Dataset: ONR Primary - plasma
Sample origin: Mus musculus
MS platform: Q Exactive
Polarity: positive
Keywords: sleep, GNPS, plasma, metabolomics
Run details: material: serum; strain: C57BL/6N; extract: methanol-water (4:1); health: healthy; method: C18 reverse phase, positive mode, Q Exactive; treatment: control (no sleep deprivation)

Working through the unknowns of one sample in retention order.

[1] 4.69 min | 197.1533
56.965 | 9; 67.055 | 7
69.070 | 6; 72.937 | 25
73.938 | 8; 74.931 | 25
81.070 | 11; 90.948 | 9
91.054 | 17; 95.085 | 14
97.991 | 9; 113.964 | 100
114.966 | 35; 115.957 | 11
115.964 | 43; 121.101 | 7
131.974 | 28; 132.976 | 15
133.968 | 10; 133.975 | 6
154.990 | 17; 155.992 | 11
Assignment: Ion formula probably C12H21O2+. Some main peaks are unassigned, so the spectrum may be mixed.

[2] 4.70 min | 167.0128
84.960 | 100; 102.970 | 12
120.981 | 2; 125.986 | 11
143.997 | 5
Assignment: Reads as inorganic or metal-containing ion. (p = 0.80)

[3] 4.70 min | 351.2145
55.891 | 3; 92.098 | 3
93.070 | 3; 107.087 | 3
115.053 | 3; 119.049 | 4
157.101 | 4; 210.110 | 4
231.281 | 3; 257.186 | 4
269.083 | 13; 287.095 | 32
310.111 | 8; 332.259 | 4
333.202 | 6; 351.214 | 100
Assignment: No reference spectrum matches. No confident formula. Small ions: 157.101 C12H13+, 93.070 C7H9+.

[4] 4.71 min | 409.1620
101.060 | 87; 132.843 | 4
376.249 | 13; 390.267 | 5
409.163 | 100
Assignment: Ion formula probably C22H26NaO6+. (p = 0.64).
Annotated peaks: m/z 409.163 C22H26NaO6+ precursor; m/z 101.060 C5H9O2+

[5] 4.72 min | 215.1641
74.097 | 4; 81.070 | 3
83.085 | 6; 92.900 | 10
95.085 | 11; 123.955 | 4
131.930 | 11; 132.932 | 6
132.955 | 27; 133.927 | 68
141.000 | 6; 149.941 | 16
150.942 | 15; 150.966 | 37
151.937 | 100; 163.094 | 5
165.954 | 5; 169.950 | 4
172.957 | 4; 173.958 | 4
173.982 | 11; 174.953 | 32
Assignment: Ion formula probably C12H23O3+. This ion alone may not settle the call. Some main peaks are unassigned, so the spectrum may be mixed.

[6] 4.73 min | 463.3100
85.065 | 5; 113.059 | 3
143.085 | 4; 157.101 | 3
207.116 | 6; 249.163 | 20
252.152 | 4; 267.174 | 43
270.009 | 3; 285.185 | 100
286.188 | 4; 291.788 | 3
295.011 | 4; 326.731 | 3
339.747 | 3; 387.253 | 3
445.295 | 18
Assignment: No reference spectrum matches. Candidate ion formulas, none certain: C25H43N4O2S+ (score 0.11, explains 66%).

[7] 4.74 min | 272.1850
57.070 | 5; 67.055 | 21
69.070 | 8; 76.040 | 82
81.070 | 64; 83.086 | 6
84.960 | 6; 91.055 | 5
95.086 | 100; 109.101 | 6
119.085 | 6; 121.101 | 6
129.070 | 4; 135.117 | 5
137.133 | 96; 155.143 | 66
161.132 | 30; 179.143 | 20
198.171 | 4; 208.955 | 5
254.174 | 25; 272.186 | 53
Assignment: A weak lead: FA 12:1;O amide of glycine, C14H25NO4, [M+H]+. (p = 0.65).
Annotated peaks: m/z 272.186 C14H26NO4+ precursor; m/z 179.143 C12H19O+; m/z 161.132 C12H17+; m/z 155.143 C10H19O+; m/z 137.133 C10H17+; m/z 135.117 C10H15+; m/z 129.070 C10H9+; m/z 121.101 C9H13+; m/z 119.085 C9H11+; m/z 109.101 C8H13+; m/z 95.086 C7H11+; m/z 91.055 C7H7+; m/z 83.086 C6H11+; m/z 81.070 C6H9+; m/z 76.040 C2H6NO2+; m/z 69.070 C5H9+; m/z 67.055 C5H7+; m/z 57.070 C4H9+

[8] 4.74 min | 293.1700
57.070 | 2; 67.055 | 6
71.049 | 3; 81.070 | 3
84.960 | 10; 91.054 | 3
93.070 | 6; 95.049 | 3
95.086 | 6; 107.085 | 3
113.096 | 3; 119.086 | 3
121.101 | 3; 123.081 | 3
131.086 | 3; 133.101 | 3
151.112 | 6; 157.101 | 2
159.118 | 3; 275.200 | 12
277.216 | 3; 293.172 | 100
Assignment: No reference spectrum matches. No confident formula. Small ions: 151.112 C10H15O+, 133.101 C10H13+, 131.086 C10H11+, 123.081 C8H11O+, 121.101 C9H13+, 119.086 C9H11+, 113.096 C7H13O+, 107.085 C8H11+, 95.086 C7H11+, 95.049 C6H7O+, 93.070 C7H9+, 91.054 C7H7+, 81.070 C6H9+, 71.049 C4H7O+, 67.055 C5H7+, 57.070 C4H9+. Possible markers: 91.054 (benzyl or tropylium).
